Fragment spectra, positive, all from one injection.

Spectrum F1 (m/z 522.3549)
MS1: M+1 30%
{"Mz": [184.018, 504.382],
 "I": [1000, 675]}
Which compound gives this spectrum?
Ion formula probably C26H53NO7P+. A better scan would help confirm this. Some main peaks are unassigned, so the spectrum may be mixed. Eluted at 90.4 min. Energy setting: 35.

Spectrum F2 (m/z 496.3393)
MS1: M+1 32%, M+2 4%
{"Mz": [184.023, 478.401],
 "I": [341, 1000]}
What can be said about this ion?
Ion formula probably C24H51NO7P+. A better scan would help confirm this. Some main peaks are unassigned, so the spectrum may be mixed. Eluted at 90.4 min. Energy setting: 35.

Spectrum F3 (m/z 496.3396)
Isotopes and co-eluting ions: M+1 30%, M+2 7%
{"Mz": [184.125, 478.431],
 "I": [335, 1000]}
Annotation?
Ion formula probably C24H51NO7P+. A better scan would help confirm this. Some main peaks are unassigned, so the spectrum may be mixed. Eluted at 90.5 min. Energy setting: 35.

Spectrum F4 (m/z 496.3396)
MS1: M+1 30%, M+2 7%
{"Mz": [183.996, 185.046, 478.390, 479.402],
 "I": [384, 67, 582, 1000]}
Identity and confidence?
Ion formula probably C24H51NO7P+. A better scan would help confirm this. Some main peaks are unassigned, so the spectrum may be mixed. Eluted at 90.5 min. Energy setting: 35.

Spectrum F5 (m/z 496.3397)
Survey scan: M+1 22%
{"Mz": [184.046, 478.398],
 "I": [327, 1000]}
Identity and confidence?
Ion formula probably C24H51NO7P+. A better scan would help confirm this. Some main peaks are unassigned, so the spectrum may be mixed. Eluted at 90.6 min. Energy setting: 35.

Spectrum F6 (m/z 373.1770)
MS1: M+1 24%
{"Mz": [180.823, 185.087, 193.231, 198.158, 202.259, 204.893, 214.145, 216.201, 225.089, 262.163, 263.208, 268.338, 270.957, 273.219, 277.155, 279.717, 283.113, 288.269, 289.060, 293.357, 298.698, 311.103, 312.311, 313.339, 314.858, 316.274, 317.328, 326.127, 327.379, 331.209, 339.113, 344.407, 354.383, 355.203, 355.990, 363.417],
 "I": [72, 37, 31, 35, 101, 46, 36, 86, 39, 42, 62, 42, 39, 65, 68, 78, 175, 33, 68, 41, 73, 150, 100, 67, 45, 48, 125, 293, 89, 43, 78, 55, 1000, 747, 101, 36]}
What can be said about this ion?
Ion formula probably C20H30KO4+. Another ion of the same compound would help confirm this. Some main peaks are unassigned, so the spectrum may be mixed. Eluted at 90.6 min. Energy setting: 35.

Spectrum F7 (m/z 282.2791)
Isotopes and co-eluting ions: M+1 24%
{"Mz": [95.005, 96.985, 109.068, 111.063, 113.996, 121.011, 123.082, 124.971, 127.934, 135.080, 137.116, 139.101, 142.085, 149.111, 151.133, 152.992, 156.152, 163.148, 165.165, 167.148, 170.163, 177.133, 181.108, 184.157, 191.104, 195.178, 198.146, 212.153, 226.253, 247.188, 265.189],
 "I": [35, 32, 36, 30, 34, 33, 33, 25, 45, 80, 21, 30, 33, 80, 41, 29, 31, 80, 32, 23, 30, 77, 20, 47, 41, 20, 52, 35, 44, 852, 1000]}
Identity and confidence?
Ion formula probably C18H36NO+. Some main peaks are unassigned, so the spectrum may be mixed. Eluted at 91.0 min. Energy setting: 35.

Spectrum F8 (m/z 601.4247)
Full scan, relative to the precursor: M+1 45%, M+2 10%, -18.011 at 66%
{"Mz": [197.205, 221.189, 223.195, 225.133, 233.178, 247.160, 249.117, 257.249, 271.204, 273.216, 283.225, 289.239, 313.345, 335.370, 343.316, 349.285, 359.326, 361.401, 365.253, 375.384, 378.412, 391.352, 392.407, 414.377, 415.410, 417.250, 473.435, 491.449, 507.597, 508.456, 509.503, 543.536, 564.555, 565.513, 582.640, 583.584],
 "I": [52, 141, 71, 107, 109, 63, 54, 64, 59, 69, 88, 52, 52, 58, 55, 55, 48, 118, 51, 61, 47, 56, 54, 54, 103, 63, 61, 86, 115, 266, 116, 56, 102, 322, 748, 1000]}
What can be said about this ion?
Ion formula probably C40H57O4+. Some main peaks are unassigned, so the spectrum may be mixed. Eluted at 91.6 min. Energy setting: 35.

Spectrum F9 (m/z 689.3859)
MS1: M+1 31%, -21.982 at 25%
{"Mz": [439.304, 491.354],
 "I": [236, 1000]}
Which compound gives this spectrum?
Formula candidates: C36H58NaO11+, score 0.68. Top candidate: [M+Na]+ of C36H58O11. Eluted at 92.0 min. Energy setting: 35.

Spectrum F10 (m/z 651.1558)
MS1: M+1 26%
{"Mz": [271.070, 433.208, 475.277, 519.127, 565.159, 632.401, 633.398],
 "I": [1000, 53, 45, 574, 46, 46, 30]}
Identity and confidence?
Formula candidates: C26H33N2NaO14P+, score 0.11. Eluted at 92.5 min. Energy setting: 35.

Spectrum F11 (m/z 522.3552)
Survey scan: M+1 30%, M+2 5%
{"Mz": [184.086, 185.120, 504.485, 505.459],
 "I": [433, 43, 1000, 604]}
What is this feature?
Ion formula probably C26H53NO7P+. A better scan would help confirm this. Some main peaks are unassigned, so the spectrum may be mixed. Eluted at 93.1 min. Energy setting: 35.

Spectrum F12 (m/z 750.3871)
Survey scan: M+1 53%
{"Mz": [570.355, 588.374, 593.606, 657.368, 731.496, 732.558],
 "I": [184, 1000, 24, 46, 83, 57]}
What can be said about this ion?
Formula candidates: C33H61NNaO16+, score 0.10. Eluted at 93.2 min. Energy setting: 35.

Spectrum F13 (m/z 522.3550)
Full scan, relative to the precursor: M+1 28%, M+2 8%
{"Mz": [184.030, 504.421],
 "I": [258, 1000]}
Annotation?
Ion formula probably C26H53NO7P+. A better scan would help confirm this. Some main peaks are unassigned, so the spectrum may be mixed. Eluted at 93.3 min. Energy setting: 35.

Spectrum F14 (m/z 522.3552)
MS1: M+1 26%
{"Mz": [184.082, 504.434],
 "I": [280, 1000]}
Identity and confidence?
Ion formula probably C26H53NO7P+. Some main peaks are unassigned, so the spectrum may be mixed. Eluted at 93.4 min. Energy setting: 35.

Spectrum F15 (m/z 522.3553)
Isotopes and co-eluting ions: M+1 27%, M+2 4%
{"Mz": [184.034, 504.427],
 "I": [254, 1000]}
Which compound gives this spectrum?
Ion formula probably C26H53NO7P+. A better scan would help confirm this. Some main peaks are unassigned, so the spectrum may be mixed. Eluted at 93.4 min. Energy setting: 35.

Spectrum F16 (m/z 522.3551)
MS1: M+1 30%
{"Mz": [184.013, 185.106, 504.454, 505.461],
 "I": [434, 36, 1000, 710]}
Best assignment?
Ion formula probably C26H53NO7P+. A better scan would help confirm this. Some main peaks are unassigned, so the spectrum may be mixed. Eluted at 93.6 min. Energy setting: 35.

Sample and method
Listed for the study as a whole: Petroselinum crispum, blank sample
Mass spectrometer: LTQ-FT (Thermo Fisher Scientific)
Sample metadata: tissue: shoot; cultivar: Paramount; treatment: cultivation shelf grown; organism: Petroselinum crispum
Data set: LC-MS analysis of parsley
